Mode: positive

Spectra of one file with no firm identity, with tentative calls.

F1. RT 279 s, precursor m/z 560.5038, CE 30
MZ 560.5027; relInt 100; ann C36H66NO3+ (precursor)
MZ 298.2735; relInt 13
MZ 280.2628; relInt 54
MZ 263.2363; relInt 36
MZ 245.2258; relInt 26
MZ 133.1011; relInt 14; ann C10H13+
MZ 109.1013; relInt 29; ann C8H13+
MZ 97.1015; relInt 15; ann C7H13+
MZ 95.0859; relInt 38; ann C7H11+
MZ 93.0703; relInt 13; ann C7H9+
MZ 83.0860; relInt 24; ann C6H11+
MZ 81.0703; relInt 43; ann C6H9+
MZ 69.0704; relInt 22; ann C5H9+
MZ 67.0548; relInt 27; ann C5H7+
Assignment: Ion formula C36H66NO3+; adduct and structure open.

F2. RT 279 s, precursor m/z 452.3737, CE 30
MZ 452.3726; relInt 86; ann C27H50NO4+ (precursor)
MZ 298.2735; relInt 63
MZ 280.2631; relInt 100
MZ 263.2365; relInt 72
MZ 245.2261; relInt 45
MZ 109.1014; relInt 69; ann C8H13+
MZ 97.1015; relInt 27; ann C7H13+
MZ 95.0859; relInt 72; ann C7H11+
MZ 93.0703; relInt 21; ann C7H9+
MZ 83.0860; relInt 34; ann C6H11+
MZ 81.0704; relInt 69; ann C6H9+
MZ 69.0705; relInt 40; ann C5H9+
MZ 67.0548; relInt 60; ann C5H7+
MZ 57.0705; relInt 25; ann C4H9+
Assignment: Ion formula C27H50NO4+; adduct and structure open.

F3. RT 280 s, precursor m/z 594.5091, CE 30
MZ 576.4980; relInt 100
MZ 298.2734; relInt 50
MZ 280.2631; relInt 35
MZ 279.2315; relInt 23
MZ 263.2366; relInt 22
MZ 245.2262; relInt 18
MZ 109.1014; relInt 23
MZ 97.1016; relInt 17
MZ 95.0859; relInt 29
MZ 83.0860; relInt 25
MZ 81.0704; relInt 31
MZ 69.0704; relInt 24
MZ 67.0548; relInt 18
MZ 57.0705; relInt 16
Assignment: Tentative composition C36H68NO5+.

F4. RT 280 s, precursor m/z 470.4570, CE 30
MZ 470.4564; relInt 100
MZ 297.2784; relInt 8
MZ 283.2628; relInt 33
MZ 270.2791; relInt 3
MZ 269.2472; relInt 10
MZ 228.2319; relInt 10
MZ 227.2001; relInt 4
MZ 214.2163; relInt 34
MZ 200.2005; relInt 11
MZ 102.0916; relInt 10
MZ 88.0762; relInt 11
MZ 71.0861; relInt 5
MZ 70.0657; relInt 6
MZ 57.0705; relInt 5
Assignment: Ion formula C29H60NO3+; adduct and structure open.

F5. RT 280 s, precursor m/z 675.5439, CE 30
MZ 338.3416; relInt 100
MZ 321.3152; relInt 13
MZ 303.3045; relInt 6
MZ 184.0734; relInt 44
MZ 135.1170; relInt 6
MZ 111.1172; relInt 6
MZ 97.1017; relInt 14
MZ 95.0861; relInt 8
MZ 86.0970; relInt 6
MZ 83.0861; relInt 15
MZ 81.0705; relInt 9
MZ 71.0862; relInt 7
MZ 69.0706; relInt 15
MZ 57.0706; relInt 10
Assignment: Tentative composition C37H76N2O6P+.

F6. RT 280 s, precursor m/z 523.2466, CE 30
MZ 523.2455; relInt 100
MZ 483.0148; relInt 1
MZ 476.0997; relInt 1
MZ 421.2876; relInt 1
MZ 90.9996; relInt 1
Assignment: Ion formula C29H40KO6+; adduct and structure open. This ion alone may not settle the call.

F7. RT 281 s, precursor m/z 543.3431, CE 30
MZ 59.0611; relInt 100; ann C2H7N2+
Assignment: Ion formula C31H47N2O6+; adduct and structure open. This ion alone may not settle the call.

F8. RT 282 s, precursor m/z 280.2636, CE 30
MZ 280.2630; relInt 100; ann C18H34NO+ (precursor)
MZ 263.2365; relInt 89
MZ 245.2260; relInt 82
MZ 135.1167; relInt 25; ann C10H15+
MZ 133.1011; relInt 34; ann C10H13+
MZ 123.1170; relInt 28; ann C9H15+
MZ 109.1014; relInt 59; ann C8H13+
MZ 97.1015; relInt 32; ann C7H13+
MZ 95.0859; relInt 93; ann C7H11+
MZ 83.0860; relInt 52; ann C6H11+
MZ 81.0704; relInt 89; ann C6H9+
MZ 69.0704; relInt 66; ann C5H9+
MZ 67.0548; relInt 57; ann C5H7+
MZ 55.0549; relInt 37; ann C4H7+
Assignment: A weak lead: FA 18:2 amide, C18H33NO, [M+H]+.
